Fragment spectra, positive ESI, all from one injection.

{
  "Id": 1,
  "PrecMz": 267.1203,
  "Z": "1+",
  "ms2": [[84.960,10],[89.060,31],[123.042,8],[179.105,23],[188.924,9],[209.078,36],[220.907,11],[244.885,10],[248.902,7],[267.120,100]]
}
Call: Ion formula probably C12H20NaO5+. Estimated probability 0.70. RT = 114 s.
Annotated peaks: m/z 267.120 C12H20NaO5+ precursor | m/z 209.078 C9H14NaO4+ (C3H6O lost) | m/z 179.105 C9H16NaO2+ (C3H4O3 lost) | m/z 123.042 C5H8NaO2+ (C7H12O3 lost) | m/z 89.060 C4H9O2+ (C8H11NaO3 lost)

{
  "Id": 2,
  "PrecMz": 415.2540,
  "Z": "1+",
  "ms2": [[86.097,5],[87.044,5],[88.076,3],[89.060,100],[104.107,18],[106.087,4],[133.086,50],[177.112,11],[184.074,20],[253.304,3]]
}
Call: [M+H]+ of C18H38O10, probably Nonaethylene glycol, OCCOCCOCCOCCOCCOCCOCCOCCOCCO. Likely class: Organooxygen compounds. Estimated probability 0.89. RT = 129 s.
Annotated peaks: m/z 184.074 C9H12O4+• | m/z 177.112 C8H17O4+ | m/z 89.060 C4H9O2+ | m/z 87.044 C4H7O2+
Possible structures for C18H38O10 [M+H]+ (probability): Nonaethylene glycol, OCCOCCOCCOCCOCCOCCOCCOCCOCCO (89%) | something else (11%)

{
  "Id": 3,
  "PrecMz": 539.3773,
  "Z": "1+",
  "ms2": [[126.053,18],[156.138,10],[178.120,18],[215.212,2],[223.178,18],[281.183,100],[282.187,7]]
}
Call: Likely formula C13H26N2O3 ([2M+Na]+, ion C26H52N4NaO6+). Another ion of the same compound would help confirm this. Estimated probability 0.73. RT = 118 s.
Annotated peaks: m/z 223.178 C11H24N2NaO+ | m/z 178.120 C9H17NNaO+ | m/z 156.138 C9H18NO+ | m/z 126.053 C4H9NNaO2+

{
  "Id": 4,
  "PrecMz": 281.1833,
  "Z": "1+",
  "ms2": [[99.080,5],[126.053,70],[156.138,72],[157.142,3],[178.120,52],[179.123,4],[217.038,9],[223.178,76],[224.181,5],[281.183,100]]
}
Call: Likely formula C13H26N2O3 ([M+Na]+, ion C13H26N2NaO3+). Likely class: Carboxylic acids and derivatives. Estimated probability 0.79. RT = 115 s.
Annotated peaks: m/z 281.183 C13H26N2NaO3+ precursor | m/z 223.178 C11H24N2NaO+ (C2H2O2 lost) | m/z 178.120 C9H17NNaO+ (C4H9NO2 lost) | m/z 156.138 C9H18NO+ (C4H8NNaO2 lost) | m/z 126.053 C4H9NNaO2+ (C9H17NO lost) | m/z 99.080 C6H11O+ (C7H15N2NaO2 lost)
Possible structures for C13H26N2O3 [M+Na]+ (probability): 2-[3-(hexanoylamino)propyl-dimethylazaniumyl]acetate, CCCCCC(=O)NCCC[N+](C)(C)CC(=O)[O-] (45%) | something else (55%)

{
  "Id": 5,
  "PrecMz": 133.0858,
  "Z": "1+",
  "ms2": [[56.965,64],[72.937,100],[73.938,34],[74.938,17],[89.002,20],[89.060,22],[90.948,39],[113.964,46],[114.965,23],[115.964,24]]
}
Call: Fragments with one fitting formula: 89.060 C4H9O2+. Commonly read as 89.060 (polyethylene glycol unit), though other structures fit. No confident formula. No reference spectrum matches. RT = 136 s

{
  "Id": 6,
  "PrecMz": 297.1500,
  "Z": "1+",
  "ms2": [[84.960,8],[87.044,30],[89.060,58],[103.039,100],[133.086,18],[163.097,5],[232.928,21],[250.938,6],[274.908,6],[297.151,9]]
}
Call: Probably not a sample metabolite as such: magnesium adduct ion, MgC10H24N3O4Na+. Estimated probability 0.57. RT = 106 s

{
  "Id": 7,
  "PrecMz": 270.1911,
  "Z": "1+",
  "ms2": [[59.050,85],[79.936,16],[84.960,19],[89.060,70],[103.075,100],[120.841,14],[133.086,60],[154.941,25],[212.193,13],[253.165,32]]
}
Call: [M+NH4]+ of C11H24O6, probably 2,5,8,11,14-Pentaoxahexadecan-16-ol, COCCOCCOCCOCCOCCO. Estimated probability 0.87. RT = 131 s.
Annotated peaks: m/z 253.165 C11H25O6+ (NH3 lost) | m/z 103.075 C5H11O2+ (C6H17NO4 lost) | m/z 89.060 C4H9O2+ (C7H19NO4 lost) | m/z 59.050 C3H7O+
Possible structures for C11H24O6 [M+NH4]+ (probability): 2,5,8,11,14-Pentaoxahexadecan-16-ol, COCCOCCOCCOCCOCCO (87%) | something else (13%)

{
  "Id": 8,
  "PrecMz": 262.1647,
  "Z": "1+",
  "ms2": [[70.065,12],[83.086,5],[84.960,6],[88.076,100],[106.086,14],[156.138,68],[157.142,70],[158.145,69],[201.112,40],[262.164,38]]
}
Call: Ion formula probably C12H24NO5+. Another ion of the same compound would help confirm this. Estimated probability 0.69. RT = 115 s.
Annotated peaks: m/z 262.164 C12H24NO5+ precursor | m/z 201.112 C10H17O4+ (C2H7NO lost) | m/z 156.138 C9H18NO+ (C3H6O4 lost) | m/z 83.086 C6H11+ (C6H13NO5 lost)

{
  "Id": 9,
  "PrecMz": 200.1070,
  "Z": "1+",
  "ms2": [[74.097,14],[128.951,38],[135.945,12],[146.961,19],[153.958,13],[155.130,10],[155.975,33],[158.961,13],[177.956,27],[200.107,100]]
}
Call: Ion formula probably C13H14NO+. This spectrum alone may not be enough to confirm it. RT = 121 s

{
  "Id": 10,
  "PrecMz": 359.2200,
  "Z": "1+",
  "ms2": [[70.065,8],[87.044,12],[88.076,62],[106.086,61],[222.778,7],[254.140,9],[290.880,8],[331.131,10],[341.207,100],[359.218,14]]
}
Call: Fragments with one fitting formula: 106.086 C4H12NO2+, 88.076 C4H10NO+, 87.044 C4H7O2+, 70.065 C4H8N+. No confident formula. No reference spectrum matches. RT = 122 s

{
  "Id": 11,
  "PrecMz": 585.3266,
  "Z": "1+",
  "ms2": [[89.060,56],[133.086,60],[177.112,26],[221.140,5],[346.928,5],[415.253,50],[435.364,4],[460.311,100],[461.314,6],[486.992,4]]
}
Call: Fragments with one fitting formula: 89.060 C4H9O2+. Commonly read as 89.060 (polyethylene glycol unit), though other structures fit. No confident formula. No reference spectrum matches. RT = 129 s

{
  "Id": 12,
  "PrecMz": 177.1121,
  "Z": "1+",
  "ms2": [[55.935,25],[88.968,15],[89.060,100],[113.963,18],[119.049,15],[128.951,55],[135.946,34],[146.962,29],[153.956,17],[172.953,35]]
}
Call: Reads as inorganic or metal-containing ion. Estimated probability 0.80. RT = 135 s

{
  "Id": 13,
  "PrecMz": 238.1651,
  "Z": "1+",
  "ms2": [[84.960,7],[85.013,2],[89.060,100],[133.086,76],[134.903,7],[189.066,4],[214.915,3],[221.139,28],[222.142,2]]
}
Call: [M+NH4]+ of C10H20O5; best candidate, uncertain: 15-Crown-5, C1COCCOCCOCCOCCO1. Estimated probability 0.57. RT = 107 s.
Annotated peaks: m/z 221.139 C10H21O5+ (NH3 lost) | m/z 89.060 C4H9O2+ (C6H15NO3 lost)
Possible structures (probability): 15-Crown-5, C1COCCOCCOCCOCCO1 as [M+NH4]+ (57%) | 2-[2-[2-[2-(2-aminoethoxy)ethoxy]ethoxy]ethoxy]ethanol, NCCOCCOCCOCCOCCO as [M+H]+ (5%) | something else (38%)

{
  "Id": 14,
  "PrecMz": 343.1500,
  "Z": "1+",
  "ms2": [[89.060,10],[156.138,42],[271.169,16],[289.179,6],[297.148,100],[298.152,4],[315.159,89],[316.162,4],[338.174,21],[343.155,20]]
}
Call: Fragments with one fitting formula: 156.138 C9H18NO+, 89.060 C4H9O2+. No confident formula. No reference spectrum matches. RT = 119 s

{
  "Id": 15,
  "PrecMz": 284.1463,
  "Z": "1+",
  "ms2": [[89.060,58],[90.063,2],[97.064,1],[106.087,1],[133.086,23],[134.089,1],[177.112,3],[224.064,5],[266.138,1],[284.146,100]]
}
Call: Likely formula C12H23NO5 ([M+Na]+, ion C12H23NNaO5+). Another ion of the same compound would help confirm this. Estimated probability 0.89. RT = 134 s.
Annotated peaks: m/z 284.146 C12H23NNaO5+ precursor | m/z 177.112 C8H17O4+ (C4H6NNaO lost) | m/z 89.060 C4H9O2+ (C8H14NNaO3 lost)

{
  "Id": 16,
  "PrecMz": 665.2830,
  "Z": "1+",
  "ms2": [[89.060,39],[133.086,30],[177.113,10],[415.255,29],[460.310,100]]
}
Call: Fragments with one fitting formula: 89.060 C4H9O2+. Commonly read as 89.060 (polyethylene glycol unit), though other structures fit. No confident formula. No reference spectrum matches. RT = 129 s

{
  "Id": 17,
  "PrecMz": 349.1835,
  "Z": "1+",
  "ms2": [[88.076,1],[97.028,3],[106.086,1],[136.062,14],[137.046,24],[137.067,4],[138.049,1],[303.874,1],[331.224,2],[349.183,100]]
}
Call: Fragments with one fitting formula: 137.046 C5H5N4O+, 136.062 C5H6N5+, 97.028 C5H5O2+. Commonly read as 136.062 (protonated adenine), though other structures fit. No confident formula. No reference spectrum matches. RT = 102 s

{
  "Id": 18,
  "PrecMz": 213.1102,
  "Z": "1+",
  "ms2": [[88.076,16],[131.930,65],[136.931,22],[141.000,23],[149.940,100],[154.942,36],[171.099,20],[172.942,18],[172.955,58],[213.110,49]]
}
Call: Mass differences fit C2H2O to 171.099. Fragments with one fitting formula: 88.076 C4H10NO+. No confident formula. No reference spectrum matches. RT = 109 s

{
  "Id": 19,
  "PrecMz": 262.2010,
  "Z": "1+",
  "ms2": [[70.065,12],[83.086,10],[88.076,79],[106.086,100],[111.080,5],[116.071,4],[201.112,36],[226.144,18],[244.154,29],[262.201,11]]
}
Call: Likely formula C13H27NO4 ([M+H]+, ion C13H28NO4+). Estimated probability 0.84. RT = 132 s.
Annotated peaks: m/z 262.201 C13H28NO4+ precursor | m/z 111.080 C7H11O+ (C6H17NO3 lost) | m/z 106.086 C4H12NO2+ (C9H16O2 lost) | m/z 88.076 C4H10NO+ (C9H18O3 lost) | m/z 83.086 C6H11+ (C7H17NO4 lost) | m/z 70.065 C4H8N+ (C9H20O4 lost)

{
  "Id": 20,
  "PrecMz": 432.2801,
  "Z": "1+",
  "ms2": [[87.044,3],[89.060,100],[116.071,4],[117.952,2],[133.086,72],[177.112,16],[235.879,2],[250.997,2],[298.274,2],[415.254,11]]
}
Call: [M+NH4]+ of C18H38O10, probably Nonaethylene glycol, OCCOCCOCCOCCOCCOCCOCCOCCOCCO. Likely class: Organooxygen compounds. Estimated probability 0.88. RT = 130 s.
Annotated peaks: m/z 415.254 C18H39O10+ (NH3 lost) | m/z 177.112 C8H17O4+ | m/z 89.060 C4H9O2+
Possible structures for C18H38O10 [M+NH4]+ (probability): Nonaethylene glycol, OCCOCCOCCOCCOCCOCCOCCOCCOCCO (88%) | something else (12%)

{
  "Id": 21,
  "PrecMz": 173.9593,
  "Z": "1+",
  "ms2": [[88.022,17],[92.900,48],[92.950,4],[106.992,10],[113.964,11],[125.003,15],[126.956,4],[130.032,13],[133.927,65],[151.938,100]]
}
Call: Reads as inorganic or metal-containing ion. Estimated probability 0.80. RT = 114 s

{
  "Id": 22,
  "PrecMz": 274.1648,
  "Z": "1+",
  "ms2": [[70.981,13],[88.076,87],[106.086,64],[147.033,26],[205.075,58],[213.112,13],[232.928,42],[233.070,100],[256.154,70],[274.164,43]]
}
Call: Ion formula probably C13H24NO5+. RT = 105 s

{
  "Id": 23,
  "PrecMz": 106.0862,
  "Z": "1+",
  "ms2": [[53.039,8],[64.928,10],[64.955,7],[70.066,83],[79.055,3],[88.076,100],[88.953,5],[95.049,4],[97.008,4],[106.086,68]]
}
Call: [M+H]+ of C4H11NO2; probably Diethanolamine, OCCNCCO or a near isomer. Likely class: Organonitrogen compounds. Estimated probability 0.85. RT = 106 s.
Annotated peaks: m/z 106.086 C4H12NO2+ precursor | m/z 88.076 C4H10NO+ (H2O lost) | m/z 70.066 C4H8N+ (2 H2O lost) | m/z 53.039 C4H5+ (2 H2O + NH3 lost)
Possible structures for C4H11NO2 [M+H]+ (probability): Diethanolamine, OCCNCCO (45%) | something else (55%)

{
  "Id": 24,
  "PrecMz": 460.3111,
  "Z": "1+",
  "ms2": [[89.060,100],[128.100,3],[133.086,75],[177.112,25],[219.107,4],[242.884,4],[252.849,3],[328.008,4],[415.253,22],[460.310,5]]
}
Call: [M+NH4]+ of C20H42O10; best candidate, uncertain: PEG-10EO, CCOCCOCCOCCOCCOCCOCCOCCOCCOCCO. Likely class: Organooxygen compounds. Estimated probability 0.53. RT = 126 s.
Annotated peaks: m/z 460.310 C20H46NO10+ precursor | m/z 415.253 C18H39O10+ (C2H7N lost) | m/z 177.112 C8H17O4+ | m/z 89.060 C4H9O2+
Possible structures for C20H42O10 [M+NH4]+ (probability): PEG-10EO, CCOCCOCCOCCOCCOCCOCCOCCOCCOCCO (53%) | something else (47%)

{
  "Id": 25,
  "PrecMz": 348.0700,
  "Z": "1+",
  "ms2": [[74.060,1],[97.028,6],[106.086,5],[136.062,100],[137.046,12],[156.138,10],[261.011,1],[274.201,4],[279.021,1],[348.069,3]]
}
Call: [M+H]+ of C10H14N5O7P, probably adenosine 5'-monophosphate, Nc1ncnc2c1ncn2C1OC(COP(=O)(O)O)C(O)C1O. Likely class: Purine nucleotides. Estimated probability 0.80. RT = 118 s.
Annotated peaks: m/z 348.069 C10H15N5O7P+ precursor | m/z 137.046 C5H5N4O+ | m/z 136.062 C5H6N5+ protonated adenine | m/z 106.086 C4H12NO2+ | m/z 97.028 C5H5O2+
Possible structures for C10H14N5O7P [M+H]+ (probability): adenosine 5'-monophosphate, Nc1ncnc2c1ncn2C1OC(COP(=O)(O)O)C(O)C1O (80%) | 3'-AMP, Nc1ncnc2c1ncn2C1OC(CO)C(OP(=O)(O)O)C1O (3%) | something else (17%)

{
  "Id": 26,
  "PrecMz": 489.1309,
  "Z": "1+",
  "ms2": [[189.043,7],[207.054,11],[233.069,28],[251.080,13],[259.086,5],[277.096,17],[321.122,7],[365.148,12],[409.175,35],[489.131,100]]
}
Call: Mass differences fit SO3 to 409.175. No confident formula. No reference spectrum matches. RT = 135 s

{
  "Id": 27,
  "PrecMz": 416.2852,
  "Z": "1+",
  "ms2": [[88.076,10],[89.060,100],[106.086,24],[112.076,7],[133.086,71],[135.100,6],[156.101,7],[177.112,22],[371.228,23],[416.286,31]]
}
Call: Ion formula probably C18H42NO9+. Likely class: Organooxygen compounds. Estimated probability 0.84. RT = 108 s.
Annotated peaks: m/z 416.286 C18H42NO9+ precursor | m/z 371.228 C16H35O9+ (C2H7N lost) | m/z 177.112 C8H17O4+ | m/z 89.060 C4H9O2+

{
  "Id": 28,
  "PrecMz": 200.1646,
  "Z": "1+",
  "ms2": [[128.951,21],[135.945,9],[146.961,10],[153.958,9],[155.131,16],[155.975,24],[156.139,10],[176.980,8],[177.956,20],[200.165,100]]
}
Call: Ion formula probably C11H22NO2+. This spectrum alone may not be enough to confirm it. RT = 113 s

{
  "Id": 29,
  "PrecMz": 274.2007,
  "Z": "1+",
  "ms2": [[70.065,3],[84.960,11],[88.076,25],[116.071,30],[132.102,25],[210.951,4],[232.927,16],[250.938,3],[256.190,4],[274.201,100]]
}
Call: Ion formula probably C14H28NO4+. Estimated probability 0.53. RT = 121 s.
Annotated peaks: m/z 274.201 C14H28NO4+ precursor | m/z 256.190 C14H26NO3+ (H2O lost) | m/z 132.102 C6H14NO2+ (C8H14O2 lost) | m/z 116.071 C5H10NO2+ (C9H18O2 lost) | m/z 88.076 C4H10NO+ (C10H18O3 lost) | m/z 70.065 C4H8N+

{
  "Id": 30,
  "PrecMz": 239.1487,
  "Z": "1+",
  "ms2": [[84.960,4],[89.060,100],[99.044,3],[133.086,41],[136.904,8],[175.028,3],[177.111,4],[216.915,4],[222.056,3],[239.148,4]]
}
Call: [M+H]+ of C10H22O6, probably pentaethylene glycol, OCCOCCOCCOCCOCCO. Likely class: Organooxygen compounds. Estimated probability 0.88. RT = 136 s.
Annotated peaks: m/z 239.148 C10H23O6+ precursor | m/z 89.060 C4H9O2+ (C6H14O4 lost)
Possible structures for C10H22O6 [M+H]+ (probability): pentaethylene glycol, OCCOCCOCCOCCOCCO (88%) | something else (12%)

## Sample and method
Sample origin: Mus musculus
Mass spectrometer: Q Exactive
Study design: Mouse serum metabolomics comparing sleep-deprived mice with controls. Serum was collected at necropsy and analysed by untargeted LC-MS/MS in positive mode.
This injection: material: serum; health: healthy; treatment: control (no sleep deprivation); method: C18 reverse phase, positive mode, Q Exactive; strain: C57BL/6N; extract: methanol-water (4:1)
Data set: ONR Primary - plasma
Keywords: sleep, GNPS, plasma, metabolomics
Repository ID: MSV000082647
